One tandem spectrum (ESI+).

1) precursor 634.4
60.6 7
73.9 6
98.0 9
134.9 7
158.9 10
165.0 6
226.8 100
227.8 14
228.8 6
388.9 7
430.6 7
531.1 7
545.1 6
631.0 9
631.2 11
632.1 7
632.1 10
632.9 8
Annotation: Ion formula probably C29H64NO13+. This spectrum alone may not be enough to confirm it. tR 665 s.

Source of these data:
Source given for the study: Bryozoans and Tunicates
Instrument: maXis
Preparation in this study: Extracted with ethyl acetate and methanol; UPLC-MS/MS on a Bruker maXis qTOF.
Study design: Benthic interaction samples (mostly bryozoans and tunicates) were collected from ARMS plates in Moorea.
Method: UPLC-MS/MS qTOF maXis
Extract: ethyl acetate and methanol
Setting: ARMS plates, Moorea, Pacific Ocean
Project: Moorea Interactions 2014 UPLC-MS/MS qTOF Maxis
Keywords: Test complete submission
Accession: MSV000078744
